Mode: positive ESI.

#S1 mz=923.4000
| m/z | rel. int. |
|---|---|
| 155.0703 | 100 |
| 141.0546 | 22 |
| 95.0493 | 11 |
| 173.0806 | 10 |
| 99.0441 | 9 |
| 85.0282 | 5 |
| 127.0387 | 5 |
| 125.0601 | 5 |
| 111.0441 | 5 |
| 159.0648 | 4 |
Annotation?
Fragments with one fitting formula: 155.0703 C8H11O3+, 141.0546 C7H9O3+, 99.0441 C5H7O2+, 95.0493 C6H7O+, 85.0282 C4H5O2+. RT = 5.5 min

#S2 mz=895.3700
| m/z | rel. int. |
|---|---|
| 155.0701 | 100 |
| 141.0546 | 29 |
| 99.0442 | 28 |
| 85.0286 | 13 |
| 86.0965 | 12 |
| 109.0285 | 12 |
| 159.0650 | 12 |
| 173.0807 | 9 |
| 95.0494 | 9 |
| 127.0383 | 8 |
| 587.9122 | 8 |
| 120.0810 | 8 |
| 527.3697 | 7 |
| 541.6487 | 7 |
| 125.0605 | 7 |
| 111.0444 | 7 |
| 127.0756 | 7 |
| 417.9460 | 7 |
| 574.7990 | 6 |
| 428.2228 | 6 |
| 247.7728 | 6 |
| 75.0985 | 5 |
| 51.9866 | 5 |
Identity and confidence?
Fragments with one fitting formula: 155.0701 C8H11O3+, 141.0546 C7H9O3+, 127.0756 C7H11O2+, 120.0810 C8H10N+, 111.0444 C6H7O2+, 109.0285 C6H5O2+, 99.0442 C5H7O2+, 95.0494 C6H7O+, 86.0965 C5H12N+, 85.0286 C4H5O2+. RT = 5.1 min

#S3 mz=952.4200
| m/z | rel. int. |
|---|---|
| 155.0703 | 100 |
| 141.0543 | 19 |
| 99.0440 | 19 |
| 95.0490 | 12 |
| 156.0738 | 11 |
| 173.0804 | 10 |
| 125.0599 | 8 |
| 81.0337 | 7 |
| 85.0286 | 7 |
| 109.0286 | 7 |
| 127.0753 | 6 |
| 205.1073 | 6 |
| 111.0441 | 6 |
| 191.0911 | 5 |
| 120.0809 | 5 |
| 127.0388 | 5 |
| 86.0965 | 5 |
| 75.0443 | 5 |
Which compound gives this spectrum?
Fragments with one fitting formula: 155.0703 C8H11O3+, 141.0543 C7H9O3+, 127.0753 C7H11O2+, 127.0388 C6H7O3+, 125.0599 C7H9O2+, 120.0809 C8H10N+, 111.0441 C6H7O2+, 109.0286 C6H5O2+, 99.0440 C5H7O2+, 95.0490 C6H7O+, 85.0286 C4H5O2+, 81.0337 C5H5O+. RT = 5.1 min

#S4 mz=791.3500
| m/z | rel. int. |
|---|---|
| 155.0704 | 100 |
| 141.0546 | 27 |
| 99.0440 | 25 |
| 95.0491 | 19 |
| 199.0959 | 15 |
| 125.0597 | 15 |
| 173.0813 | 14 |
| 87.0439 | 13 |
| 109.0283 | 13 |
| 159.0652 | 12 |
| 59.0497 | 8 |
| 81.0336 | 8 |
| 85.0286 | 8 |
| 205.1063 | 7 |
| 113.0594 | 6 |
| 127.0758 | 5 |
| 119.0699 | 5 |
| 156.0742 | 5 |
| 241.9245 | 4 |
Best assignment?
Fragments with one fitting formula: 159.0652 C7H11O4+, 155.0704 C8H11O3+, 141.0546 C7H9O3+, 127.0758 C7H11O2+, 125.0597 C7H9O2+, 113.0594 C6H9O2+, 109.0283 C6H5O2+, 99.0440 C5H7O2+, 95.0491 C6H7O+, 87.0439 C4H7O2+, 85.0286 C4H5O2+, 81.0336 C5H5O+, 59.0497 C3H7O+. RT = 5.3 min

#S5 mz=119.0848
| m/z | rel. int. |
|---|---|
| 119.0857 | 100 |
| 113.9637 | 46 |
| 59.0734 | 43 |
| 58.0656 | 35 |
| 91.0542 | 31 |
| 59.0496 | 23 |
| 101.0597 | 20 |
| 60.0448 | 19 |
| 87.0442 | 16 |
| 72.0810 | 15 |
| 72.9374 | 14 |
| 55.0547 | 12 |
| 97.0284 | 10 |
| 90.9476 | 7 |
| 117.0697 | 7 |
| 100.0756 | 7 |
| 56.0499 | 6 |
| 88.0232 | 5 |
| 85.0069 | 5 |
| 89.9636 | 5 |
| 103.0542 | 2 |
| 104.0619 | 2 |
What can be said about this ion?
Neutral losses: C2H4 to 91.0542. Fragments with one fitting formula: 117.0697 C9H9+, 103.0542 C8H7+, 91.0542 C7H7+, 55.0547 C4H7+. RT = 5.5 min

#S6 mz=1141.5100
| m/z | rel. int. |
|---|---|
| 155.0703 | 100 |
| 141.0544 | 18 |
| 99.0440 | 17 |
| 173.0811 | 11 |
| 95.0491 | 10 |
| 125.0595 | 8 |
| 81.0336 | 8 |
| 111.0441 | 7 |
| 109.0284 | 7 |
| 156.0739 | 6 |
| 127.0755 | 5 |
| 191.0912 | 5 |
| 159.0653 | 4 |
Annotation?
Best ion formula, uncertain: C48H85O30+. Another ion of the same compound would help confirm this. RT = 5.4 min.
Peaks:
  81.0336 C5H5O+
  95.0491 C6H7O+
  99.0440 C5H7O2+
  109.0284 C6H5O2+
  111.0441 C6H7O2+
  125.0595 C7H9O2+
  127.0755 C7H11O2+
  141.0544 C7H9O3+
  155.0703 C8H11O3+
  159.0653 C7H11O4+
  173.0811 C8H13O4+
  191.0912 C8H15O5+

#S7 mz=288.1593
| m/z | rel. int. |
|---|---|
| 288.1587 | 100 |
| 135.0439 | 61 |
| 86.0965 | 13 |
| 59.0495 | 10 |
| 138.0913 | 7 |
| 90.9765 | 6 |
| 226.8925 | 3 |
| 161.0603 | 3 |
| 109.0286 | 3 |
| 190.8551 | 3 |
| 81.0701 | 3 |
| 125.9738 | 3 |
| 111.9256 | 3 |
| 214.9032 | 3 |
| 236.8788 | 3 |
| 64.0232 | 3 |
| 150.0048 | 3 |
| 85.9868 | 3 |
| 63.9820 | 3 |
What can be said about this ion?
[M+H]+ of C17H21NO3, probably Piperanine, O=C(C=CCCc1ccc2c(c1)OCO2)N1CCCCC1. Class: Benzodioxoles. RT = 5.2 min.
Peaks:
  59.0495 C3H7O+
  81.0701 C6H9+
  85.9868 C2NO3+
  86.0965 C5H12N+
  109.0286 C6H5O2+
  135.0439 C8H7O2+ methylenedioxybenzyl or methoxybenzoyl
  138.0913 C8H12NO+
  161.0603 C10H9O2+
  288.1587 C17H22NO3+ (precursor)
Structure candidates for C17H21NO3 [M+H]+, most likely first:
  Piperanine, O=C(C=CCCc1ccc2c(c1)OCO2)N1CCCCC1, p=0.79
  none of these, p=0.21

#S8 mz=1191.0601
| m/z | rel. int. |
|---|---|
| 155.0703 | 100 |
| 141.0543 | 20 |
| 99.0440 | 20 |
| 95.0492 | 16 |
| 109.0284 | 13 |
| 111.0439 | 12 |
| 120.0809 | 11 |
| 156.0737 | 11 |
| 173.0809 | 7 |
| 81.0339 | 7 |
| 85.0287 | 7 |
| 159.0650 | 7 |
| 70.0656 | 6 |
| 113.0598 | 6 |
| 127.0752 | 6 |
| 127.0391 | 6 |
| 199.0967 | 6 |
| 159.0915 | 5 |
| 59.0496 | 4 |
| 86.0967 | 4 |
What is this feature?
Fragments with one fitting formula: 173.0809 C8H13O4+, 155.0703 C8H11O3+, 141.0543 C7H9O3+, 127.0752 C7H11O2+, 127.0391 C6H7O3+, 120.0809 C8H10N+, 113.0598 C6H9O2+, 111.0439 C6H7O2+, 109.0284 C6H5O2+, 99.0440 C5H7O2+, 95.0492 C6H7O+, 85.0287 C4H5O2+, 81.0339 C5H5O+, 70.0656 C4H8N+. RT = 5.1 min

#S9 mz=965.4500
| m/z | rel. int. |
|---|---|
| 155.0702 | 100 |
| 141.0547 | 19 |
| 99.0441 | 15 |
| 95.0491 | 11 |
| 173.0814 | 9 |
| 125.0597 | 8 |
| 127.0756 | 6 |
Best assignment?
Fragments with one fitting formula: 155.0702 C8H11O3+, 141.0547 C7H9O3+, 127.0756 C7H11O2+, 125.0597 C7H9O2+, 99.0441 C5H7O2+, 95.0491 C6H7O+. RT = 5.3 min

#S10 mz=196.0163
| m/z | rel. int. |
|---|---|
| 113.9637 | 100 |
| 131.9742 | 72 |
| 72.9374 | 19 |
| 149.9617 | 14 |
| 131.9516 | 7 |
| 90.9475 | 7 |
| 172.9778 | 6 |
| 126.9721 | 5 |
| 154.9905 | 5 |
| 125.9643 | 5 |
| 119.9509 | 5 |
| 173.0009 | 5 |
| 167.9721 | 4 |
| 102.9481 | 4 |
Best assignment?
Likely inorganic or metal-containing ion. RT = 5.2 min

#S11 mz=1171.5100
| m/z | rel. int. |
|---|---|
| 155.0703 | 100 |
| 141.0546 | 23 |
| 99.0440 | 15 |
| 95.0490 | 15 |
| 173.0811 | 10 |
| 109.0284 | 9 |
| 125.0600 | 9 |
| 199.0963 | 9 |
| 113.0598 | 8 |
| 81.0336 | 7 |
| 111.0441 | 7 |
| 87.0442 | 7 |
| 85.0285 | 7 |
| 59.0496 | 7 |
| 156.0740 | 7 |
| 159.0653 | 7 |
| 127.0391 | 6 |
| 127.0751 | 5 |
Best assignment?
Fragments with one fitting formula: 159.0653 C7H11O4+, 155.0703 C8H11O3+, 141.0546 C7H9O3+, 127.0751 C7H11O2+, 127.0391 C6H7O3+, 125.0600 C7H9O2+, 113.0598 C6H9O2+, 111.0441 C6H7O2+, 109.0284 C6H5O2+, 99.0440 C5H7O2+, 95.0490 C6H7O+, 87.0442 C4H7O2+, 85.0285 C4H5O2+, 81.0336 C5H5O+, 59.0496 C3H7O+. RT = 5.3 min

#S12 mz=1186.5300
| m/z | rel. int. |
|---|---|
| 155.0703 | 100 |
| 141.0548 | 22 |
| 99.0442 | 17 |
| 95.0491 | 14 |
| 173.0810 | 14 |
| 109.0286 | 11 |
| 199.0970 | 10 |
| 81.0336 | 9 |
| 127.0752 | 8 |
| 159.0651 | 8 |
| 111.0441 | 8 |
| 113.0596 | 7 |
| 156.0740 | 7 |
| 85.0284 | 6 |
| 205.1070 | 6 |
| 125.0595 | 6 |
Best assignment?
Fragments with one fitting formula: 173.0810 C8H13O4+, 159.0651 C7H11O4+, 155.0703 C8H11O3+, 141.0548 C7H9O3+, 127.0752 C7H11O2+, 125.0595 C7H9O2+, 113.0596 C6H9O2+, 111.0441 C6H7O2+, 109.0286 C6H5O2+, 99.0442 C5H7O2+, 95.0491 C6H7O+, 85.0284 C4H5O2+, 81.0336 C5H5O+. RT = 5.1 min

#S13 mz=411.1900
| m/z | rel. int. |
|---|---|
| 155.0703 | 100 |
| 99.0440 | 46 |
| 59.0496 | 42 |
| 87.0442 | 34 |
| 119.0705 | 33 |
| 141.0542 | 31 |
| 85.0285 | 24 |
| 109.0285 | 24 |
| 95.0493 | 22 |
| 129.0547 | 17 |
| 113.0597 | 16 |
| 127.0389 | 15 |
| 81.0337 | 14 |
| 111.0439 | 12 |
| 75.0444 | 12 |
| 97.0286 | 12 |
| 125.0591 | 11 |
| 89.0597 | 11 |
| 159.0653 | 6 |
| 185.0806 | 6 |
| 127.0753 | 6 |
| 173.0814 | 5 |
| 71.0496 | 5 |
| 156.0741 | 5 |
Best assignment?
Fragments with one fitting formula: 159.0653 C7H11O4+, 155.0703 C8H11O3+, 129.0547 C6H9O3+, 127.0753 C7H11O2+, 127.0389 C6H7O3+, 119.0705 C5H11O3+, 113.0597 C6H9O2+, 111.0439 C6H7O2+, 109.0285 C6H5O2+, 99.0440 C5H7O2+, 97.0286 C5H5O2+, 95.0493 C6H7O+, 89.0597 C4H9O2+, 87.0442 C4H7O2+, 85.0285 C4H5O2+, 81.0337 C5H5O+, 75.0444 C3H7O2+, 71.0496 C4H7O+, 59.0496 C3H7O+. Ranked ion formulas (unconfirmed): C23H27N2O5+ (score 0.11, explains 100%). RT = 5.2 min

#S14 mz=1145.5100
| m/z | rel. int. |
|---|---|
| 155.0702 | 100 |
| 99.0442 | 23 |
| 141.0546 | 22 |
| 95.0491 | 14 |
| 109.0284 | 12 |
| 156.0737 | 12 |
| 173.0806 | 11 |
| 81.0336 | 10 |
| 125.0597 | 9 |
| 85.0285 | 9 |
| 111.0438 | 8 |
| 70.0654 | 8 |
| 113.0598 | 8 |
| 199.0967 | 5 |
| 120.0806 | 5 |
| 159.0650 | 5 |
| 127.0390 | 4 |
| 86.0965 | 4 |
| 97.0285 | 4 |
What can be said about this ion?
Fragments with one fitting formula: 155.0702 C8H11O3+, 141.0546 C7H9O3+, 125.0597 C7H9O2+, 113.0598 C6H9O2+, 111.0438 C6H7O2+, 109.0284 C6H5O2+, 99.0442 C5H7O2+, 95.0491 C6H7O+, 85.0285 C4H5O2+, 81.0336 C5H5O+, 70.0654 C4H8N+. RT = 5.2 min

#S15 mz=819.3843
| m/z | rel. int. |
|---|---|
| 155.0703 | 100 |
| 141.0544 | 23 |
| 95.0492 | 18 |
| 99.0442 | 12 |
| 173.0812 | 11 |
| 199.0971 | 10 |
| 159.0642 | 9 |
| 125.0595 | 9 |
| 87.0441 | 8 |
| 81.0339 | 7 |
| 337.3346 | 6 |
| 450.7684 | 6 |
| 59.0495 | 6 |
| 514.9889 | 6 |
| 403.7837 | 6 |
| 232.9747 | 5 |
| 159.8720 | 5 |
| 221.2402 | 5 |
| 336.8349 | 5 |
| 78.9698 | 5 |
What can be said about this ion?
Fragments with one fitting formula: 155.0703 C8H11O3+, 141.0544 C7H9O3+, 125.0595 C7H9O2+, 99.0442 C5H7O2+, 95.0492 C6H7O+, 87.0441 C4H7O2+, 81.0339 C5H5O+, 59.0495 C3H7O+. RT = 5.6 min

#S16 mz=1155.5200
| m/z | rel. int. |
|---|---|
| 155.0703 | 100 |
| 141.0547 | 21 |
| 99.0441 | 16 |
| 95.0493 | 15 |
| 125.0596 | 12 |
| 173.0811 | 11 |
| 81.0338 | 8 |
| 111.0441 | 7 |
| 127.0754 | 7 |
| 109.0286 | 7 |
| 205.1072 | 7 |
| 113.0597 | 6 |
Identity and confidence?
Fragments with one fitting formula: 173.0811 C8H13O4+, 155.0703 C8H11O3+, 141.0547 C7H9O3+, 127.0754 C7H11O2+, 125.0596 C7H9O2+, 113.0597 C6H9O2+, 111.0441 C6H7O2+, 109.0286 C6H5O2+, 99.0441 C5H7O2+, 95.0493 C6H7O+, 81.0338 C5H5O+. RT = 5.2 min

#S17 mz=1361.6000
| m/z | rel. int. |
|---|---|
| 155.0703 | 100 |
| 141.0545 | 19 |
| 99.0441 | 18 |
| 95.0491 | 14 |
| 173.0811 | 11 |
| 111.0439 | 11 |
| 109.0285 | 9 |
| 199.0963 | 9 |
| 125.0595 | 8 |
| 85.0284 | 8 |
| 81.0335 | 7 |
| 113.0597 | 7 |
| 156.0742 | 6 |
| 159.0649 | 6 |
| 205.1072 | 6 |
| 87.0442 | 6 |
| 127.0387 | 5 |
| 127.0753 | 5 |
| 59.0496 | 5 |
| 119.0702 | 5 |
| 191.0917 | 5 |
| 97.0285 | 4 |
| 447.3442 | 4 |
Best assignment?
Fragments with one fitting formula: 173.0811 C8H13O4+, 155.0703 C8H11O3+, 141.0545 C7H9O3+, 127.0387 C6H7O3+, 125.0595 C7H9O2+, 113.0597 C6H9O2+, 111.0439 C6H7O2+, 109.0285 C6H5O2+, 99.0441 C5H7O2+, 95.0491 C6H7O+, 87.0442 C4H7O2+, 85.0284 C4H5O2+, 81.0335 C5H5O+. RT = 5.1 min

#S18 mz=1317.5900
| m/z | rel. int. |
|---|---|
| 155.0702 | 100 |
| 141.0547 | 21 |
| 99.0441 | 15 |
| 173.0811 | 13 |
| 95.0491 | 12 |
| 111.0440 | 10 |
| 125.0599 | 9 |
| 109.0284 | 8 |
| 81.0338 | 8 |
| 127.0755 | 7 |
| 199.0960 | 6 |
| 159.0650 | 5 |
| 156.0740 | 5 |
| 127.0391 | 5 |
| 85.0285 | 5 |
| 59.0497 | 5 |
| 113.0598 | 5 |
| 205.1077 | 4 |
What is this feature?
Fragments with one fitting formula: 173.0811 C8H13O4+, 155.0702 C8H11O3+, 141.0547 C7H9O3+, 127.0755 C7H11O2+, 127.0391 C6H7O3+, 125.0599 C7H9O2+, 111.0440 C6H7O2+, 109.0284 C6H5O2+, 99.0441 C5H7O2+, 95.0491 C6H7O+, 81.0338 C5H5O+. RT = 5.3 min

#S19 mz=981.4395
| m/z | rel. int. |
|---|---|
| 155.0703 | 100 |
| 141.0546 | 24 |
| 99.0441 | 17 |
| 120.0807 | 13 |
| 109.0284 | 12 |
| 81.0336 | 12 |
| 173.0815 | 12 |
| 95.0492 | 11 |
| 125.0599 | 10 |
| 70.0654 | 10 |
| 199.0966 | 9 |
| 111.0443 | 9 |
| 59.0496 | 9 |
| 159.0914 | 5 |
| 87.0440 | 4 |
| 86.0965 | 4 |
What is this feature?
Fragments with one fitting formula: 155.0703 C8H11O3+, 141.0546 C7H9O3+, 125.0599 C7H9O2+, 120.0807 C8H10N+, 111.0443 C6H7O2+, 109.0284 C6H5O2+, 99.0441 C5H7O2+, 95.0492 C6H7O+, 81.0336 C5H5O+, 70.0654 C4H8N+, 59.0496 C3H7O+. RT = 5.1 min

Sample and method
Organism: Homo sapiens
MS platform: Q Exactive
Run details: extract: 80% methanol; material: saliva; time: 12:00 h
Study: SEED - Saliva Dataset
